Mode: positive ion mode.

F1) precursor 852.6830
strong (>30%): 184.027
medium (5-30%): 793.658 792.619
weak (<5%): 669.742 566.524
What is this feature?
Tentative composition C50H95NO7P+. This scan alone may not settle the call. Observed at 24.0 min.
Peak assignments: 184.027 C8H9O3P+•

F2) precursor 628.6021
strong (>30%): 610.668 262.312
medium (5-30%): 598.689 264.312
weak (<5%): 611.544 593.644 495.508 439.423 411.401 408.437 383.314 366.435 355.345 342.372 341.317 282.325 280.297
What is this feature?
Reads as inorganic or metal-containing ion. This scan alone may not settle the call. Observed at 23.7 min.

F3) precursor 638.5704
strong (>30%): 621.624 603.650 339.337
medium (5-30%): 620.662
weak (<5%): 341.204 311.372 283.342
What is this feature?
Tentative composition C39H76NO5+. This scan alone may not settle the call. Much of the strong signal is not assigned to this ion. Observed at 23.4 min.

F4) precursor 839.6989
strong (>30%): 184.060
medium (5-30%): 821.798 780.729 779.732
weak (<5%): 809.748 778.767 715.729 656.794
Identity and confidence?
Tentative composition C49H96N2O6P+. This scan alone may not settle the call. Observed at 23.4 min.

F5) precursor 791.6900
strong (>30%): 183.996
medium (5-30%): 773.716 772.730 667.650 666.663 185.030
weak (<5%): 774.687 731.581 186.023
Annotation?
Tentative composition C45H94N2O6P+. The selected precursor is its M+2 isotope peak. Observed at 23.7 min.

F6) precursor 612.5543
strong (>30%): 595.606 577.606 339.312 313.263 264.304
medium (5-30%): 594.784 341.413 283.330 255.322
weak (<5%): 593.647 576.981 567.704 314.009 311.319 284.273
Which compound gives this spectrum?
Tentative composition C37H74NO5+. This scan alone may not settle the call. Observed at 23.5 min.

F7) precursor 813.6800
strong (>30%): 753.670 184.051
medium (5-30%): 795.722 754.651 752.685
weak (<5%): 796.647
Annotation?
Likely the lipid SM 42:2;O2 (C47H93N2O6P, [M+H]+). Observed at 23.7 min.

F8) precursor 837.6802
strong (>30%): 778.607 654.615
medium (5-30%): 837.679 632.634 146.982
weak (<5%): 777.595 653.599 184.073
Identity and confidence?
Likely the lipid SM 42:1;O2 (C47H95N2O6P, [M+Na]+). Observed at 23.6 min.
Peak assignments: 146.982 C2H5NaO4P+; 654.615 C42H81NNaO2+; 778.607 C44H86NNaO6P+; 837.679 C47H95N2NaO6P+ (precursor)

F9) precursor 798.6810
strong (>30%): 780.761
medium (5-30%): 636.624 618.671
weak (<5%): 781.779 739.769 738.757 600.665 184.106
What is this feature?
Composition C47H92NO8+; not identified further. This scan alone may not settle the call. Much of the strong signal is not assigned to this ion. Observed at 24.1 min.

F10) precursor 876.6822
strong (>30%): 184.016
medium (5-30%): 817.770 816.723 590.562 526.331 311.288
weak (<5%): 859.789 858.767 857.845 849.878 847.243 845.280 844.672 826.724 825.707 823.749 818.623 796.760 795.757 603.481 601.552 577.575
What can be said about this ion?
Likely the lipid PC O-44:6 (C52H94NO7P, [M+H]+). This scan alone may not settle the call. Observed at 23.8 min.
Peak assignments: 184.016 C7H7NO3P+; 526.331 C28H49NO6P+; 590.562 C35H77NO3P+

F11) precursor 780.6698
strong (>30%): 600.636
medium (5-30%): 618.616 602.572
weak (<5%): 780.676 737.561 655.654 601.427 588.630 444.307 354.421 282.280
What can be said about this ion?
Composition C47H90NO7+; not identified further. This scan alone may not settle the call. Observed at 24.0 min.

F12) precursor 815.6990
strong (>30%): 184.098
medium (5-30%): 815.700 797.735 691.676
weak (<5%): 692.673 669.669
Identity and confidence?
A weak lead: SM 42:1;O2, C47H96N2O6P, [M]+. Observed at 24.0 min.
Peak assignments: 184.098 C9H14NO3+; 815.700 C47H96N2O6P+ (precursor)

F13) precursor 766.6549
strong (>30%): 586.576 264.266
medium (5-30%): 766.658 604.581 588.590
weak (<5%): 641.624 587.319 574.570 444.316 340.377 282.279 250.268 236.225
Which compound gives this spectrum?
Likely the lipid HexCer 40:1;O2 (C46H89NO8, [M+H-H2O]+). Observed at 23.6 min.
Peak assignments: 586.576 C36H76NO4+; 604.581 C43H74N+; 766.658 C46H88NO7+ (precursor)

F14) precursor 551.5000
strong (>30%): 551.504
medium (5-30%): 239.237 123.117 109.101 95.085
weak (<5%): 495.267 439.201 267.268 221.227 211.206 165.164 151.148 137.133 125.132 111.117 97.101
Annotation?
Composition C35H67O4+; not identified further. Observed at 23.3 min.
Peak assignments: 95.085 C7H11+; 97.101 C7H13+; 109.101 C8H13+; 111.117 C8H15+; 123.117 C9H15+; 125.132 C9H17+; 137.133 C10H17+; 151.148 C11H19+; 165.164 C12H21+; 211.206 C14H27O+; 221.227 C16H29+; 239.237 C16H31O+; 267.268 C18H35O+; 551.504 C35H67O4+ (precursor)

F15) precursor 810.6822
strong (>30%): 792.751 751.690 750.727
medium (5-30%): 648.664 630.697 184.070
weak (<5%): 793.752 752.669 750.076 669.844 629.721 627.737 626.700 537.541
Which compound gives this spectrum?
Tentative composition C48H92NO8+. This scan alone may not settle the call. Much of the strong signal is not assigned to this ion. Observed at 23.6 min.

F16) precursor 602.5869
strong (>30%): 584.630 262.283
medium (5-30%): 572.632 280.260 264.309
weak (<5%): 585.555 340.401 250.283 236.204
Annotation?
Composition C40H76NO2+; not identified further. This scan alone may not settle the call. Much of the strong signal is not assigned to this ion. Observed at 23.8 min.

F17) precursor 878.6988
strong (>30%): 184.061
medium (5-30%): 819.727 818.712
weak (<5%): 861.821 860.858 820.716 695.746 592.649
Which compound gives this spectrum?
Likely the lipid PC O-44:5 (C52H96NO7P, [M+H]+). This scan alone may not settle the call. Observed at 24.1 min.
Peak assignments: 184.061 C8H10NO4+

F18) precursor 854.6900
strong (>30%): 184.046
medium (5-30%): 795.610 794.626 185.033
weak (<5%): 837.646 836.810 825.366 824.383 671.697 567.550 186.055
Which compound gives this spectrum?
Tentative composition C50H95NO7P+. The selected precursor is its M+2 isotope peak. Observed at 24.0 min.

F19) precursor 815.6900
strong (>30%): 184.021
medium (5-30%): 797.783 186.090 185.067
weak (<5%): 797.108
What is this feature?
Tentative composition C47H94N2O6P+. The selected precursor is its M+2 isotope peak. Observed at 23.5 min.

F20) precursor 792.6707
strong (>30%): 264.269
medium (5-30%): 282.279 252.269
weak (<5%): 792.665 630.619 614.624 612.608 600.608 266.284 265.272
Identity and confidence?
Likely the lipid HexCer 42:2;O2 (C48H91NO8, [M+H-H2O]+). Observed at 23.5 min.
Peak assignments: 252.269 C17H34N+; 264.269 C18H34N+; 282.279 C18H36NO+; 614.624 C42H80NO+; 792.665 C48H90NO7+ (precursor)

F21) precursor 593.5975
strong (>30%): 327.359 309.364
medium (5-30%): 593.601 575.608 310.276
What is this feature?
Tentative composition C38H77N2O2+. This scan alone may not settle the call. Much of the strong signal is not assigned to this ion. Observed at 24.0 min.

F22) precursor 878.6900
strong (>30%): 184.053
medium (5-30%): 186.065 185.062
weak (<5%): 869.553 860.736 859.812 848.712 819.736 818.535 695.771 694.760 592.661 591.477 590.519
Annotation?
A weak lead: PC O-44:6, C52H94NO7P, [M+H]+. The selected precursor is its M+2 isotope peak. Observed at 23.1 min.

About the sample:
Species: Homo sapiens
Mass spectrometer: LTQ Velos ETD
Preparation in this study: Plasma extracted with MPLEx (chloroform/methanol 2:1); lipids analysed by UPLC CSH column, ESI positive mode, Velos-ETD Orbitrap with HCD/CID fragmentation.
Material: blood plasma
Clinical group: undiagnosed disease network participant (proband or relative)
Method: LC-MS/MS lipidomics, positive mode
Data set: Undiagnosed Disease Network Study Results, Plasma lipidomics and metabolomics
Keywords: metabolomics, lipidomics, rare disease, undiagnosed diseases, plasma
